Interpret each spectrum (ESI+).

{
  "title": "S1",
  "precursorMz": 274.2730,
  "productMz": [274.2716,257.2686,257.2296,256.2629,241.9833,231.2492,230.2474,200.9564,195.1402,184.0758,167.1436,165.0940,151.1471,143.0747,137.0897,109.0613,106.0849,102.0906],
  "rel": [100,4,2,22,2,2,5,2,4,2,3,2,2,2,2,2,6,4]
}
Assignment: Likely formula C16H35NO2 ([M+H]+, ion C16H36NO2+). It comes off at 4.8 min.
Structure candidates, most likely first: Palmitic acid, CCCCCCCCCCCCCCCC(=O)O as [M+NH4]+ (0.11); Lauryldiethanolamine, CCCCCCCCCCCCN(CCO)CCO as [M+H]+ (0.05); not listed (0.84)
Peaks: 274.2716 C16H36NO2+ (precursor); 256.2629 C16H34NO+ (H2O lost); 230.2474 C14H32NO+ (C2H4O lost); 106.0849 C4H12NO2+ (C12H24 lost); 102.0906 C5H12NO+ (C11H24O lost)

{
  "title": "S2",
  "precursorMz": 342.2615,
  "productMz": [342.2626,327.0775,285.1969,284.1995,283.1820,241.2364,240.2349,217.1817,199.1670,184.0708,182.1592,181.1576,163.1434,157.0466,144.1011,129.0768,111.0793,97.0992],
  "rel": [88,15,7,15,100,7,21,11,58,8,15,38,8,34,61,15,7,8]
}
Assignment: Tentative composition C17H37NNaO4+. Another ion of the same compound would help confirm this. It comes off at 4.8 min.
Peaks: 342.2626 C17H37NNaO4+ (precursor); 199.1670 C12H23O2+ (C5H14NNaO2 lost); 157.0466 C5H10NaO4+ (C12H27N lost); 144.1011 C7H14NO2+ (C10H23NaO2 lost); 97.0992 C7H13+

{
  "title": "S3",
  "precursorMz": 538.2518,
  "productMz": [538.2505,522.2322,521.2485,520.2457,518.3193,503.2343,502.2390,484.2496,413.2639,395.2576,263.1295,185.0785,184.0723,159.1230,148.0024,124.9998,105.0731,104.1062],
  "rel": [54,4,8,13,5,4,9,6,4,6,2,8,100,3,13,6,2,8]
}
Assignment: Precursor loses H2O to 520.2457. Small ions: 104.1062 C5H14NO+. No confident formula. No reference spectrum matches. It comes off at 4.8 min.

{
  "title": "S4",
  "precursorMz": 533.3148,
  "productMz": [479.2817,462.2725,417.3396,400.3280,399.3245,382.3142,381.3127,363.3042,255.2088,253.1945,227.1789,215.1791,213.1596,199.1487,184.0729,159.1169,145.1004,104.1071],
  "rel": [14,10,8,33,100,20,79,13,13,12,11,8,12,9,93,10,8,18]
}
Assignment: Precursor loses 3 H2O to 479.2817. Small ions: 104.1071 C5H14NO+. No confident formula. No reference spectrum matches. It comes off at 4.8 min.

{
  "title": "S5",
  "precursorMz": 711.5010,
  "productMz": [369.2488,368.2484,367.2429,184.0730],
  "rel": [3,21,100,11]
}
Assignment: Candidate ion formulas, none certain: C40H71O10+ 0.25. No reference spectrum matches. It comes off at 4.9 min.

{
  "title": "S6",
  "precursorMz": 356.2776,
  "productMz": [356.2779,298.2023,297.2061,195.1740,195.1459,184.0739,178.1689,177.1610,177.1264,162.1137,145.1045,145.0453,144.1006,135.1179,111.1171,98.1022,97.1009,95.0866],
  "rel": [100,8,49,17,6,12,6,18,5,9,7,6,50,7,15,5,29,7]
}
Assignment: A weak lead: CAR 13:1, C20H37NO4, [M+H]+. It comes off at 5.0 min.
Peaks: 356.2779 C20H38NO4+ (precursor); 298.2023 C16H28NO4+ (C4H10 lost); 297.2061 C17H29O4+ (C3H9N lost); 195.1740 C13H23O+ (C7H15NO3 lost); 177.1264 C12H17O+ (C8H21NO3 lost); 162.1137 C7H16NO3+ (C13H22O lost); 144.1006 C7H14NO2+; 135.1179 C10H15+; 111.1171 C8H15+; 97.1009 C7H13+; 95.0866 C7H11+

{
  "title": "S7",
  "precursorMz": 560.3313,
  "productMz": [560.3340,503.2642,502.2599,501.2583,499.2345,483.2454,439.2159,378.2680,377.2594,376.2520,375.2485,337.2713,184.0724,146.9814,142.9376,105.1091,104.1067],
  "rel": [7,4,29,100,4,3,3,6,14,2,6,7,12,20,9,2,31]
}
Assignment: Likely formula C26H52NO8P ([M+Na]+, ion C26H52NNaO8P+). It comes off at 5.1 min.
Peaks: 560.3340 C26H52NNaO8P+ (precursor); 501.2583 C23H43NaO8P+ (C3H9N lost); 146.9814 C2H5NaO4P+; 104.1067 C5H14NO+

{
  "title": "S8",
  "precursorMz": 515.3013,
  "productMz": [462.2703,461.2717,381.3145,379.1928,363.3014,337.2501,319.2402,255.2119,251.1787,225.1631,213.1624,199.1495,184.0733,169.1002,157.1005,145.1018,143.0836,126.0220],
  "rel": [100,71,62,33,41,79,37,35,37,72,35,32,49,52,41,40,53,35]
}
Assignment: Precursor loses 3 H2O to 461.2717. No confident formula. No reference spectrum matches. It comes off at 5.1 min.

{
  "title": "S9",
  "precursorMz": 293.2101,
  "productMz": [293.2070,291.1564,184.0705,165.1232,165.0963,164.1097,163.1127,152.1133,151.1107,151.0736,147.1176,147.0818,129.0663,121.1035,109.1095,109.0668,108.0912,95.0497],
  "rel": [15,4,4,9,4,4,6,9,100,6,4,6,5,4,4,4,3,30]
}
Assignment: Tentative composition C18H29O3+. This scan alone may not settle the call. It comes off at 5.3 min.
Peaks: 163.1127 C11H15O+ (C7H14O2 lost); 151.1107 C10H15O+ (C8H14O2 lost); 151.0736 C9H11O2+ (C9H18O lost); 147.1176 C11H15+ (C7H14O3 lost); 147.0818 C10H11O+ (C8H18O2 lost); 95.0497 C6H7O+ (C12H22O2 lost)

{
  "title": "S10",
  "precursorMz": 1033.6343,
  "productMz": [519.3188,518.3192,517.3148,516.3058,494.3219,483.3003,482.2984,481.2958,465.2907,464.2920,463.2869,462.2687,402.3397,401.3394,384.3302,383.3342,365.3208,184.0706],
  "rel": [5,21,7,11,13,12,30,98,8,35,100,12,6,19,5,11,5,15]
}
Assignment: Likely formula C27H48O7S ([2M+H]+, ion C54H97O14S2+). Likely class: Steroids and steroid derivatives. Another ion of the same compound would help confirm this. It comes off at 5.4 min.
Peaks: 401.3394 C27H45O2+

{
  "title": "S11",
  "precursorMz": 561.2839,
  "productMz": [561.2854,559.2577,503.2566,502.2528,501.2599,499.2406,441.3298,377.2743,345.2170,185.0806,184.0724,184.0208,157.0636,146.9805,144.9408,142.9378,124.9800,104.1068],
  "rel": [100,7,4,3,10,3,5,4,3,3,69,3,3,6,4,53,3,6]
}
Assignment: Precursor loses C2H4O2 to 501.2599. Small ions: 104.1068 C5H14NO+. No confident formula. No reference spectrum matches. It comes off at 5.5 min.

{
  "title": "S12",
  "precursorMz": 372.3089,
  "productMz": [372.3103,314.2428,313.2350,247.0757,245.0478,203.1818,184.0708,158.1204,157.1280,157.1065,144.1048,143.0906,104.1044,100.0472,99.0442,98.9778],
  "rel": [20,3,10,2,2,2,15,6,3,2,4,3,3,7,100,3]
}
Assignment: Composition C21H42NO4+; not identified further. This scan alone may not settle the call. It comes off at 5.5 min.
Peaks: 372.3103 C21H42NO4+ (precursor); 313.2350 C18H33O4+ (C3H9N lost); 99.0442 C5H7O2+

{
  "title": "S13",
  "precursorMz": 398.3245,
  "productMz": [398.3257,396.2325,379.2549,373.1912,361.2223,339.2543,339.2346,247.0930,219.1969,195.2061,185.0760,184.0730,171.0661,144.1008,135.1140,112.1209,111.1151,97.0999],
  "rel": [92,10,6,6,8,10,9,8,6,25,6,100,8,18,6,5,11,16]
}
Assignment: Small ions: 111.1151 C8H15+, 97.0999 C7H13+. No confident formula. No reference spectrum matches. It comes off at 5.6 min.

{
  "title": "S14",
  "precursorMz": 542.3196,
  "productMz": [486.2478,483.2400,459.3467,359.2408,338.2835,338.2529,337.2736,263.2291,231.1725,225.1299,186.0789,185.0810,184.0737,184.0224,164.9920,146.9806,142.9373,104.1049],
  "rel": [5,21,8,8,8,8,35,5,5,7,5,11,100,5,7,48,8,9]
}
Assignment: A weak lead: LPC 20:5, C28H48NO7P, [M+H]+. This scan alone may not settle the call. It comes off at 5.7 min.
Peaks: 337.2736 C21H37O3+; 231.1725 C16H23O+; 185.0810 C9H13O4+

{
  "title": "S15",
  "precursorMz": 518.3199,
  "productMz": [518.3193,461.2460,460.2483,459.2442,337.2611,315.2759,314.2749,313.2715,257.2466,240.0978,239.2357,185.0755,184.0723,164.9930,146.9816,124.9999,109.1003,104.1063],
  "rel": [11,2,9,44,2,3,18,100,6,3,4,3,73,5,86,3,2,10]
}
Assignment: A weak lead: LPC 16:0, C24H50NO7P, [M+Na]+. It comes off at 5.8 min.
Peaks: 518.3193 C24H50NNaO7P+ (precursor); 459.2442 C21H41NaO7P+ (C3H9N lost); 313.2715 C19H37O3+; 257.2466 C16H33O2+; 239.2357 C16H31O+; 146.9816 C2H5NaO4P+; 104.1063 C5H14NO+

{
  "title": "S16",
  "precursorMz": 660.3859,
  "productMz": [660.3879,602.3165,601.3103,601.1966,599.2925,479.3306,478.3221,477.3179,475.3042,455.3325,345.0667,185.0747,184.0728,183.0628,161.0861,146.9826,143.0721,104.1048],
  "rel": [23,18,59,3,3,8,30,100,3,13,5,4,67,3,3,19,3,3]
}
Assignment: Tentative composition C31H60NNaO10P+. It comes off at 6.2 min.
Peaks: 660.3879 C31H60NNaO10P+ (precursor); 601.3103 C28H51NaO10P+ (C3H9N lost)

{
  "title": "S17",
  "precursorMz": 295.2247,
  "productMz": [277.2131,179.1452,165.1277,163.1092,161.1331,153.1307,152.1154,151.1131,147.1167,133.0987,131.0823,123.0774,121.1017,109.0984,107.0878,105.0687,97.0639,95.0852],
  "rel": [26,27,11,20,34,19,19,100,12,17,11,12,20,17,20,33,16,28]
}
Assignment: Likely formula C18H30O3 ([M+H]+, ion C18H31O3+). It comes off at 6.2 min.
Peaks: 277.2131 C18H29O2+ (H2O lost); 165.1277 C11H17O+ (C7H14O2 lost); 161.1331 C12H17+ (C6H14O3 lost); 151.1131 C10H15O+ (C8H16O2 lost); 147.1167 C11H15+ (C7H16O3 lost); 121.1017 C9H13+ (C9H18O3 lost); 105.0687 C8H9+ (C10H22O3 lost); 97.0639 C6H9O+ (C12H22O2 lost); 95.0852 C7H11+

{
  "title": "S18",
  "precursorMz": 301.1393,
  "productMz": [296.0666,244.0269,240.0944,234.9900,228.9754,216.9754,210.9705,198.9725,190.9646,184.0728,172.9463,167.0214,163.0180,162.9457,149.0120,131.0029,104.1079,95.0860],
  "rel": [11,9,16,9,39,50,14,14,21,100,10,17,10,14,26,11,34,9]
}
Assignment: Small ions: 104.1079 C5H14NO+, 95.0860 C7H11+. No confident formula. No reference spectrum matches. It comes off at 6.4 min.

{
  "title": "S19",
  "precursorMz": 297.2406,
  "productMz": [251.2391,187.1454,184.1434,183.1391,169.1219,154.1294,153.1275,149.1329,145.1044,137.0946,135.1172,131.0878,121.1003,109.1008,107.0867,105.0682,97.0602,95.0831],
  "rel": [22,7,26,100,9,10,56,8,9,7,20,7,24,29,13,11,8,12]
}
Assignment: Likely formula C18H32O3 ([M+H]+, ion C18H33O3+). It comes off at 6.5 min.
Peaks: 251.2391 C17H31O+ (CH2O2 lost); 183.1391 C11H19O2+ (C7H14O lost); 169.1219 C10H17O2+ (C8H16O lost); 153.1275 C10H17O+ (C8H16O2 lost); 149.1329 C11H17+ (C7H16O3 lost); 137.0946 C9H13O+ (C9H20O2 lost); 135.1172 C10H15+ (C8H18O3 lost); 121.1003 C9H13+ (C9H20O3 lost); 109.1008 C8H13+ (C10H20O3 lost); 107.0867 C8H11+ (C10H22O3 lost); 105.0682 C8H9+ (C10H24O3 lost)

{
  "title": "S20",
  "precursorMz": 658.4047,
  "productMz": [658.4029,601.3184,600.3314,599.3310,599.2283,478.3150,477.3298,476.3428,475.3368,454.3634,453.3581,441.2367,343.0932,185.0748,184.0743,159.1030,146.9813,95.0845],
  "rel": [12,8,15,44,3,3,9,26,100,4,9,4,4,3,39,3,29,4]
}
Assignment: A weak lead: PC 24:1;O, C32H62NO9P, [M+Na]+. It comes off at 6.6 min.
Peaks: 658.4029 C32H62NNaO9P+ (precursor); 599.3310 C29H53NaO9P+ (C3H9N lost); 146.9813 C2H5NaO4P+

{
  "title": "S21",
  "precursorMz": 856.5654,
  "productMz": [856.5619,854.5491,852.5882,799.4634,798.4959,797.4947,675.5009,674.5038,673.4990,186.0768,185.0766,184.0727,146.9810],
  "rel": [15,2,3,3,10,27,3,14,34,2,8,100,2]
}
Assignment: Tentative composition C44H84NNaO11P+. It comes off at 6.9 min.
Peaks: 856.5619 C44H84NNaO11P+ (precursor); 797.4947 C41H75NaO11P+ (C3H9N lost)

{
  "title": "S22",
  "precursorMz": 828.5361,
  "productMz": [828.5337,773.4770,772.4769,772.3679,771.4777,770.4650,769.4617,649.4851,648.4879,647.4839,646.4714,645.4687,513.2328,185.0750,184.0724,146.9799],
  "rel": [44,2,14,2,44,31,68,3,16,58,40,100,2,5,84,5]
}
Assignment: Precursor loses C4H8 to 772.4769, C3H9N to 769.4617. No confident formula. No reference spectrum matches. It comes off at 6.9 min.

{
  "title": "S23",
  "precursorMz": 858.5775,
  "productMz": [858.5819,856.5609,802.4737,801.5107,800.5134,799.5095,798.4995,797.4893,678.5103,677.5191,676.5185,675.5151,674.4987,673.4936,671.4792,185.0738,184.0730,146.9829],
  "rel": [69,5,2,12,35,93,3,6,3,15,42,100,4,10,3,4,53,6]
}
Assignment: Tentative composition C46H85NO11P+. This scan alone may not settle the call. It comes off at 7.2 min.
Peaks: 858.5819 C46H85NO11P+ (precursor); 799.5095 C43H76O11P+ (C3H9N lost); 146.9829 C4H4O4P+

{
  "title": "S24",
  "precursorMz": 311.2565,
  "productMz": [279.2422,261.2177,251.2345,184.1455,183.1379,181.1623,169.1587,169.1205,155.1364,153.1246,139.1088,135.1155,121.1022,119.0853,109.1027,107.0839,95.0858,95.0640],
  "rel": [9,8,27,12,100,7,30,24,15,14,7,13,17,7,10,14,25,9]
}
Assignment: Tentative composition C19H35O3+. It comes off at 7.2 min.
Structure candidates for C19H34O3 [M+H]+, most likely first: S-Methoprene, COC(C)(C)CCCC(C)CC=CC(C)=CC(=O)OC(C)C (0.07); not listed (0.93)
Peaks: 251.2345 C17H31O+ (C2H4O2 lost); 183.1379 C11H19O2+ (C8H16O lost); 169.1587 C11H21O+ (C8H14O2 lost); 169.1205 C10H17O2+ (C9H18O lost); 135.1155 C10H15+ (C9H20O3 lost); 121.1022 C9H13+ (C10H22O3 lost); 119.0853 C9H11+ (C10H24O3 lost); 109.1027 C8H13+; 107.0839 C8H11+; 95.0858 C7H11+

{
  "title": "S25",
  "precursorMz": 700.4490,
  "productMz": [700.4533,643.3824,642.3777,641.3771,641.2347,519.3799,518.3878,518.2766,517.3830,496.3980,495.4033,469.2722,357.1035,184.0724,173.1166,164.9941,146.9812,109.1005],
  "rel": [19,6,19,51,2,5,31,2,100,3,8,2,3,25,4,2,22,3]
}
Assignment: Likely formula C35H68NO9P ([M+Na]+, ion C35H68NNaO9P+). Likely class: Glycerophospholipids. It comes off at 7.3 min.
Peaks: 700.4533 C35H68NNaO9P+ (precursor); 641.3771 C32H59NaO9P+ (C3H9N lost); 146.9812 C2H5NaO4P+

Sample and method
Source given for the study: animalia
Instrument: maXis
Preparation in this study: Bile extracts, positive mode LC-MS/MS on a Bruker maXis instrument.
Method: positive mode LC-MS/MS, maXis
Material: bile
Title: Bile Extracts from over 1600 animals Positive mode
